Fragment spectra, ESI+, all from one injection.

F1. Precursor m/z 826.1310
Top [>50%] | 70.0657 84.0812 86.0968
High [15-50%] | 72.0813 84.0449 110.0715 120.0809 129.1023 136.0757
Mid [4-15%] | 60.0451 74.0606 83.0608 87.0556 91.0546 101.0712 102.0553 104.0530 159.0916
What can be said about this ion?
Low-mass fragments fit 159.0916 C10H11N2+, 120.0809 C8H10N+, 110.0715 C5H8N3+, 102.0553 C4H8NO2+, 101.0712 C4H9N2O+, 91.0546 C7H7+, 87.0556 C3H7N2O+, 86.0968 C5H12N+, 84.0812 C5H10N+, 84.0449 C4H6NO+, 83.0608 C4H7N2+, 74.0606 C3H8NO+, 72.0813 C4H10N+, 70.0657 C4H8N+, 60.0451 C2H6NO+. Commonly read as 120.0809 (phenylalanine immonium), 110.0715 (histidine immonium), 86.0968 (leucine or isoleucine immonium), though other structures fit. RT = 2.5 min

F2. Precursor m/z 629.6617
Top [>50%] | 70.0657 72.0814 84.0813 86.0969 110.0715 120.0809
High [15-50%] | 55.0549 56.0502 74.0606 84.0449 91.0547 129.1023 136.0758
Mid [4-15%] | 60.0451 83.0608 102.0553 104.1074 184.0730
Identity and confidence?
Low-mass fragments fit 120.0809 C8H10N+, 110.0715 C5H8N3+, 104.1074 C5H14NO+, 102.0553 C4H8NO2+, 91.0547 C7H7+, 86.0969 C5H12N+, 84.0813 C5H10N+, 84.0449 C4H6NO+, 83.0608 C4H7N2+, 74.0606 C3H8NO+, 72.0814 C4H10N+, 70.0657 C4H8N+, 60.0451 C2H6NO+, 56.0502 C3H6N+, 55.0549 C4H7+. Commonly read as 120.0809 (phenylalanine immonium), 110.0715 (histidine immonium), 91.0547 (benzyl or tropylium), though other structures fit. RT = 2.4 min

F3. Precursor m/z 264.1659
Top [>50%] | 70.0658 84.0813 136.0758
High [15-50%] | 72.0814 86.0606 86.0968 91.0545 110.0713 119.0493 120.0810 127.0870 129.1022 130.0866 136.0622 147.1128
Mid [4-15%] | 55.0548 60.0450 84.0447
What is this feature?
Low-mass fragments fit 147.1128 C6H15N2O2+, 127.0870 C6H11N2O+, 60.0450 C2H6NO+, 55.0548 C4H7+. Candidate ion formulas, none certain: C9H22N5O4+ 0.36. RT = 2.1 min

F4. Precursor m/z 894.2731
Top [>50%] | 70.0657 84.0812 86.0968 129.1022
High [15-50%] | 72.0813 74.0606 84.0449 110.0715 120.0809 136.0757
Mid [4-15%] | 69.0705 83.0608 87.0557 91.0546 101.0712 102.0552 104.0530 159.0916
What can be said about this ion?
Low-mass fragments fit 159.0916 C10H11N2+, 120.0809 C8H10N+, 110.0715 C5H8N3+, 102.0552 C4H8NO2+, 101.0712 C4H9N2O+, 91.0546 C7H7+, 87.0557 C3H7N2O+, 86.0968 C5H12N+, 84.0812 C5H10N+, 84.0449 C4H6NO+, 83.0608 C4H7N2+, 74.0606 C3H8NO+, 72.0813 C4H10N+, 70.0657 C4H8N+, 69.0705 C5H9+. Commonly read as 120.0809 (phenylalanine immonium), 110.0715 (histidine immonium), 86.0968 (leucine or isoleucine immonium), though other structures fit. RT = 2.5 min

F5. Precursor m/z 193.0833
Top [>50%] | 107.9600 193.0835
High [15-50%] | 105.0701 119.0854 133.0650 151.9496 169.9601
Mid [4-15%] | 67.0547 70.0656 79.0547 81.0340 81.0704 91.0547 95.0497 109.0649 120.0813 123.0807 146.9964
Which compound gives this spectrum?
Low-mass fragments fit 120.0813 C8H10N+, 95.0497 C6H7O+, 81.0704 C6H9+, 81.0340 C5H5O+, 79.0547 C6H7+, 67.0547 C5H7+. RT = 2.0 min

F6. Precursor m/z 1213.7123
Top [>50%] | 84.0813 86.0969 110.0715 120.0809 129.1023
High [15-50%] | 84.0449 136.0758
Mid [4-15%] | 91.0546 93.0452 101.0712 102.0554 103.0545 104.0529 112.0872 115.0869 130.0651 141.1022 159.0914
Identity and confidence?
Low-mass fragments fit 159.0914 C10H11N2+, 130.0651 C9H8N+, 120.0809 C8H10N+, 115.0869 C5H11N2O+, 112.0872 C5H10N3+, 110.0715 C5H8N3+, 103.0545 C8H7+, 102.0554 C4H8NO2+, 101.0712 C4H9N2O+, 93.0452 C5H5N2+, 91.0546 C7H7+, 86.0969 C5H12N+, 84.0813 C5H10N+, 84.0449 C4H6NO+. Commonly read as 120.0809 (phenylalanine immonium), 110.0715 (histidine immonium), 86.0969 (leucine or isoleucine immonium), though other structures fit. RT = 2.5 min

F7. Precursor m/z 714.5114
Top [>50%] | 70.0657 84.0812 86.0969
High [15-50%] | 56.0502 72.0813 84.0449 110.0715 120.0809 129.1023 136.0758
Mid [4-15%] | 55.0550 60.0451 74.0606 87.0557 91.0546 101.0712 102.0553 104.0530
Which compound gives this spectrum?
Low-mass fragments fit 120.0809 C8H10N+, 110.0715 C5H8N3+, 102.0553 C4H8NO2+, 101.0712 C4H9N2O+, 91.0546 C7H7+, 87.0557 C3H7N2O+, 86.0969 C5H12N+, 84.0812 C5H10N+, 84.0449 C4H6NO+, 74.0606 C3H8NO+, 72.0813 C4H10N+, 70.0657 C4H8N+, 60.0451 C2H6NO+, 56.0502 C3H6N+, 55.0550 C4H7+. Commonly read as 120.0809 (phenylalanine immonium), 110.0715 (histidine immonium), 86.0969 (leucine or isoleucine immonium), though other structures fit. RT = 2.5 min

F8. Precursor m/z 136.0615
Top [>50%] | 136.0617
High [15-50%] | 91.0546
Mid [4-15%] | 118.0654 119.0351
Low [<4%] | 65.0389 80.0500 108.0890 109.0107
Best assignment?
Ion formula C5H6N5+; adduct and structure open. RT = 0.2 min

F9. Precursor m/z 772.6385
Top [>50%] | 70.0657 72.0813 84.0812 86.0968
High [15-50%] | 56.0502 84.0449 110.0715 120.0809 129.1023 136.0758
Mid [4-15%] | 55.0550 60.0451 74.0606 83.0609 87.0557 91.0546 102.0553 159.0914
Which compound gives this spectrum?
Low-mass fragments fit 159.0914 C10H11N2+, 120.0809 C8H10N+, 110.0715 C5H8N3+, 102.0553 C4H8NO2+, 91.0546 C7H7+, 87.0557 C3H7N2O+, 86.0968 C5H12N+, 84.0812 C5H10N+, 84.0449 C4H6NO+, 83.0609 C4H7N2+, 74.0606 C3H8NO+, 72.0813 C4H10N+, 70.0657 C4H8N+, 60.0451 C2H6NO+, 56.0502 C3H6N+, 55.0550 C4H7+. Commonly read as 120.0809 (phenylalanine immonium), 110.0715 (histidine immonium), 86.0968 (leucine or isoleucine immonium), though other structures fit. RT = 2.5 min

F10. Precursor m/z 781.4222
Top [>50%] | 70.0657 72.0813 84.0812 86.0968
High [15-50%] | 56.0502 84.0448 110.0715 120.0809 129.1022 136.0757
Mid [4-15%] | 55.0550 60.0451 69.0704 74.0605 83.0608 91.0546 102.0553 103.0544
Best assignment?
Low-mass fragments fit 120.0809 C8H10N+, 110.0715 C5H8N3+, 103.0544 C8H7+, 102.0553 C4H8NO2+, 91.0546 C7H7+, 86.0968 C5H12N+, 84.0812 C5H10N+, 84.0448 C4H6NO+, 83.0608 C4H7N2+, 74.0605 C3H8NO+, 72.0813 C4H10N+, 70.0657 C4H8N+, 69.0704 C5H9+, 60.0451 C2H6NO+, 56.0502 C3H6N+, 55.0550 C4H7+. Commonly read as 120.0809 (phenylalanine immonium), 110.0715 (histidine immonium), 86.0968 (leucine or isoleucine immonium), though other structures fit. RT = 2.5 min

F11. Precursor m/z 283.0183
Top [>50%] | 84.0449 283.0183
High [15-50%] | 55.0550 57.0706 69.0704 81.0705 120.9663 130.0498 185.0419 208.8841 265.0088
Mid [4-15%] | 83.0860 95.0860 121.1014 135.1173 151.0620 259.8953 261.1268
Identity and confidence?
Neutral losses: H2O to 265.0088, H3PO4 to 185.0419, C6H10O5 to 120.9663. Low-mass fragments fit 81.0705 C6H9+, 69.0704 C5H9+, 57.0706 C4H9+, 55.0550 C4H7+. RT = 1.6 min

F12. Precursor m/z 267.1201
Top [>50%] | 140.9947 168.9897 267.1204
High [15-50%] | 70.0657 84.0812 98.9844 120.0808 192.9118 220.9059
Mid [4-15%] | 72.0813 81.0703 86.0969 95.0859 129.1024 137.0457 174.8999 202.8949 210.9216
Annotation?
Low-mass fragments fit 120.0808 C8H10N+, 95.0859 C7H11+, 84.0812 C5H10N+, 81.0703 C6H9+, 72.0813 C4H10N+, 70.0657 C4H8N+. Commonly read as 120.0808 (phenylalanine immonium), 84.0812 (lysine or pipecolate immonium), 70.0657 (proline immonium), though other structures fit. RT = 2.0 min

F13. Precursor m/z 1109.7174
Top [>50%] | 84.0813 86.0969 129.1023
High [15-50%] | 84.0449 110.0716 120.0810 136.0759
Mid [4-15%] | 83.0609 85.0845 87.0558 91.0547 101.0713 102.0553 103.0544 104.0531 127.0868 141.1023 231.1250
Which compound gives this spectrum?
Low-mass fragments fit 120.0810 C8H10N+, 110.0716 C5H8N3+, 103.0544 C8H7+, 102.0553 C4H8NO2+, 101.0713 C4H9N2O+, 91.0547 C7H7+, 87.0558 C3H7N2O+, 86.0969 C5H12N+, 84.0813 C5H10N+, 84.0449 C4H6NO+, 83.0609 C4H7N2+. Commonly read as 120.0810 (phenylalanine immonium), 110.0716 (histidine immonium), 86.0969 (leucine or isoleucine immonium), though other structures fit. RT = 2.4 min

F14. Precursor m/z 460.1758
Top [>50%] | 70.0657 [C4H8N+] 84.0449 [C4H6NO+] 86.0969 [C5H12N+] 177.0329 [C5H9N2O3S+] 179.0484 [C5H11N2O3S+] 331.1317 [C14H23N2O5S+]
High [15-50%] | 72.0814 [C4H10N+] 76.0222 [C2H6NS+] 84.0814 [C5H10N+] 85.0401 [C3H5N2O+] 93.0703 [C7H9+] 107.0858 [C8H11+] 110.0716 [C5H8N3+] 129.1022 [C6H13N2O+] 130.0499 [C5H8NO3+] 162.0219 [C5H8NO3S+] 385.1430 [C17H25N2O6S+ (C2H5NO2 lost)] 460.1713 [C19H30N3O8S+ precursor]
What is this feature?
Tentative composition C19H30N3O8S+. RT = 2.3 min.
Chance of each structure for C19H29N3O8S [M+H]+: CCC=CC=CC(CC(=O)O)SCC(NC(=O)CCC(N)C(=O)O)C(=O)NCC(=O)O (in silico), p=0.18 | something else, p=0.82

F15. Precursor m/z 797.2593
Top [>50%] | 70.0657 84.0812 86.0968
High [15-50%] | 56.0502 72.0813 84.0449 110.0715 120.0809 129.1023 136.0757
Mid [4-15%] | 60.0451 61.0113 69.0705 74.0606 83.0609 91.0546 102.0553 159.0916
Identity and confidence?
Low-mass fragments fit 159.0916 C10H11N2+, 120.0809 C8H10N+, 110.0715 C5H8N3+, 102.0553 C4H8NO2+, 91.0546 C7H7+, 86.0968 C5H12N+, 84.0812 C5H10N+, 84.0449 C4H6NO+, 83.0609 C4H7N2+, 74.0606 C3H8NO+, 72.0813 C4H10N+, 70.0657 C4H8N+, 69.0705 C5H9+, 60.0451 C2H6NO+, 56.0502 C3H6N+. Commonly read as 120.0809 (phenylalanine immonium), 110.0715 (histidine immonium), 86.0968 (leucine or isoleucine immonium), though other structures fit. RT = 2.5 min

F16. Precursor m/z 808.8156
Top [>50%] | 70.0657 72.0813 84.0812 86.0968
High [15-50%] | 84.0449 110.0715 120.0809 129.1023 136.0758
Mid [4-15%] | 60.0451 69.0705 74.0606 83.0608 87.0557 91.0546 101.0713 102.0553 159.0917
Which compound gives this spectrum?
Low-mass fragments fit 159.0917 C10H11N2+, 120.0809 C8H10N+, 110.0715 C5H8N3+, 102.0553 C4H8NO2+, 101.0713 C4H9N2O+, 91.0546 C7H7+, 87.0557 C3H7N2O+, 86.0968 C5H12N+, 84.0812 C5H10N+, 84.0449 C4H6NO+, 83.0608 C4H7N2+, 74.0606 C3H8NO+, 72.0813 C4H10N+, 70.0657 C4H8N+, 69.0705 C5H9+, 60.0451 C2H6NO+. Commonly read as 120.0809 (phenylalanine immonium), 110.0715 (histidine immonium), 86.0968 (leucine or isoleucine immonium), though other structures fit. RT = 2.5 min

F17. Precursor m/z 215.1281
Top [>50%] | 109.1014 [C8H13+]
High [15-50%] | 121.0285 127.1118 [C8H15O+ (C3H4O3 lost)]
Mid [4-15%] | 67.0547 [C5H7+] 69.0705 [C5H9+] 81.0704 [C6H9+] 83.0495 [C5H7O+] 91.0546 [C7H7+] 95.0859 [C7H11+] 105.0701 [C8H9+] 133.1010 [C10H13+ (CH6O4 lost)] 137.0598 [C8H9O2+ (C3H10O2 lost)] 141.0699 155.0854 161.0963 [C11H13O+ (3 H2O lost)] 173.1172 [C9H17O3+ (C2H2O lost)] 179.1063 [C11H15O2+ (2 H2O lost)] 197.1174 [C11H17O3+ (H2O lost)]
What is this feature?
Ion C11H19O4+, likely [M+H]+ of C11H18O4; structure open. RT = 2.4 min

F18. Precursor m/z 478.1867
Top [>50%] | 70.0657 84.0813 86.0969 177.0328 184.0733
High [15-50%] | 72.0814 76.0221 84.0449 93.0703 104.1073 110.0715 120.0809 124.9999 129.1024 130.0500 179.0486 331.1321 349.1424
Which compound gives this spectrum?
Low-mass fragments fit 130.0500 C5H8NO3+, 120.0809 C8H10N+, 110.0715 C5H8N3+, 104.1073 C5H14NO+, 93.0703 C7H9+, 86.0969 C5H12N+, 84.0813 C5H10N+, 84.0449 C4H6NO+, 72.0814 C4H10N+, 70.0657 C4H8N+. Commonly read as 120.0809 (phenylalanine immonium), 110.0715 (histidine immonium), 104.1073 (choline), though other structures fit. RT = 2.2 min

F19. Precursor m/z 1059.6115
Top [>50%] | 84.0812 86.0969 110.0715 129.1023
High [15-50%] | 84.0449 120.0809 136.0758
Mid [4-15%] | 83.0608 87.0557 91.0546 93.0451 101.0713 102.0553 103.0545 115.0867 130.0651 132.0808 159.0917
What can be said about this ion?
Low-mass fragments fit 159.0917 C10H11N2+, 132.0808 C9H10N+, 130.0651 C9H8N+, 120.0809 C8H10N+, 115.0867 C5H11N2O+, 110.0715 C5H8N3+, 103.0545 C8H7+, 102.0553 C4H8NO2+, 101.0713 C4H9N2O+, 93.0451 C5H5N2+, 91.0546 C7H7+, 87.0557 C3H7N2O+, 86.0969 C5H12N+, 84.0812 C5H10N+, 84.0449 C4H6NO+, 83.0608 C4H7N2+. Commonly read as 120.0809 (phenylalanine immonium), 110.0715 (histidine immonium), 86.0969 (leucine or isoleucine immonium), though other structures fit. RT = 2.5 min

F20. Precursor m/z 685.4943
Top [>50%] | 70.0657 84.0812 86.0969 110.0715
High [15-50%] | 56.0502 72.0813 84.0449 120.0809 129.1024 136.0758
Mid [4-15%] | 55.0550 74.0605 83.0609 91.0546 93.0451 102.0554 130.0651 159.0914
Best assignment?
Low-mass fragments fit 159.0914 C10H11N2+, 130.0651 C9H8N+, 120.0809 C8H10N+, 110.0715 C5H8N3+, 102.0554 C4H8NO2+, 93.0451 C5H5N2+, 91.0546 C7H7+, 86.0969 C5H12N+, 84.0812 C5H10N+, 84.0449 C4H6NO+, 83.0609 C4H7N2+, 74.0605 C3H8NO+, 72.0813 C4H10N+, 70.0657 C4H8N+, 56.0502 C3H6N+, 55.0550 C4H7+. Commonly read as 120.0809 (phenylalanine immonium), 110.0715 (histidine immonium), 86.0969 (leucine or isoleucine immonium), though other structures fit. RT = 2.4 min

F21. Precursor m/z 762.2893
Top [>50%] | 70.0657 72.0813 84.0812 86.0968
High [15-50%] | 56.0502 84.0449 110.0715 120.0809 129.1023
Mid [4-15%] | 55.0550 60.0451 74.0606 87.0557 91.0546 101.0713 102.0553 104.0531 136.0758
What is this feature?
Low-mass fragments fit 120.0809 C8H10N+, 110.0715 C5H8N3+, 102.0553 C4H8NO2+, 101.0713 C4H9N2O+, 91.0546 C7H7+, 87.0557 C3H7N2O+, 86.0968 C5H12N+, 84.0812 C5H10N+, 84.0449 C4H6NO+, 74.0606 C3H8NO+, 72.0813 C4H10N+, 70.0657 C4H8N+, 60.0451 C2H6NO+, 56.0502 C3H6N+, 55.0550 C4H7+. Commonly read as 120.0809 (phenylalanine immonium), 110.0715 (histidine immonium), 86.0968 (leucine or isoleucine immonium), though other structures fit. RT = 2.5 min

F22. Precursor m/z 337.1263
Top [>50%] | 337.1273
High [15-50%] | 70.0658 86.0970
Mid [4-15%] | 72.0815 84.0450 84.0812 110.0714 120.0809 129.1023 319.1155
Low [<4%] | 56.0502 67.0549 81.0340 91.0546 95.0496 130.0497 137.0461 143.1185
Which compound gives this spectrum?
Low-mass fragments fit 143.1185 C7H15N2O+, 130.0497 C5H8NO3+, 120.0809 C8H10N+, 110.0714 C5H8N3+, 95.0496 C6H7O+, 91.0546 C7H7+, 86.0970 C5H12N+, 84.0812 C5H10N+, 84.0450 C4H6NO+, 81.0340 C5H5O+, 72.0815 C4H10N+, 70.0658 C4H8N+, 67.0549 C5H7+, 56.0502 C3H6N+. Commonly read as 120.0809 (phenylalanine immonium), 110.0714 (histidine immonium), 91.0546 (benzyl or tropylium), though other structures fit. RT = 2.3 min

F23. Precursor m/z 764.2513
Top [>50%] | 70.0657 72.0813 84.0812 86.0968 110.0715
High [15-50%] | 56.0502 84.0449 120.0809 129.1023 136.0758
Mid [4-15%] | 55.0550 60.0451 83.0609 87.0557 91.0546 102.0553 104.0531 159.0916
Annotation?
Low-mass fragments fit 159.0916 C10H11N2+, 120.0809 C8H10N+, 110.0715 C5H8N3+, 102.0553 C4H8NO2+, 91.0546 C7H7+, 87.0557 C3H7N2O+, 86.0968 C5H12N+, 84.0812 C5H10N+, 84.0449 C4H6NO+, 83.0609 C4H7N2+, 72.0813 C4H10N+, 70.0657 C4H8N+, 60.0451 C2H6NO+, 56.0502 C3H6N+, 55.0550 C4H7+. Commonly read as 120.0809 (phenylalanine immonium), 110.0715 (histidine immonium), 86.0968 (leucine or isoleucine immonium), though other structures fit. RT = 2.5 min

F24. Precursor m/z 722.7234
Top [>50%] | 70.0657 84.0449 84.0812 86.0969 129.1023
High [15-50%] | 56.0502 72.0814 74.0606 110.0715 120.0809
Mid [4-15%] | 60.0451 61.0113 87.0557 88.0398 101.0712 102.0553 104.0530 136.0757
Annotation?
Low-mass fragments fit 120.0809 C8H10N+, 110.0715 C5H8N3+, 102.0553 C4H8NO2+, 101.0712 C4H9N2O+, 88.0398 C3H6NO2+, 87.0557 C3H7N2O+, 86.0969 C5H12N+, 84.0812 C5H10N+, 84.0449 C4H6NO+, 74.0606 C3H8NO+, 72.0814 C4H10N+, 70.0657 C4H8N+, 60.0451 C2H6NO+, 56.0502 C3H6N+. Commonly read as 120.0809 (phenylalanine immonium), 110.0715 (histidine immonium), 86.0969 (leucine or isoleucine immonium), though other structures fit. RT = 2.4 min

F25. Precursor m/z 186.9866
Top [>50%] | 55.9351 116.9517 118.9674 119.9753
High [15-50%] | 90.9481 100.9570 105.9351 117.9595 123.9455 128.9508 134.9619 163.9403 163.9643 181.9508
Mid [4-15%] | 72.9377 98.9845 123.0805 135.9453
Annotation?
Likely inorganic or metal-containing ion. RT = 1.3 min

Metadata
Source: Golden Syrian hamster
Mass spectrometer: Q Exactive Plus
Preparation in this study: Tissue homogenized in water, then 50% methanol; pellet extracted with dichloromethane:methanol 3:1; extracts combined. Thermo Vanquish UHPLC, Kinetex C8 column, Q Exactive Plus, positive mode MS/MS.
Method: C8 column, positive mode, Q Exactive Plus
Treatment: antibiotics
Health: infected with Leishmania donovani
Material: liver
Study: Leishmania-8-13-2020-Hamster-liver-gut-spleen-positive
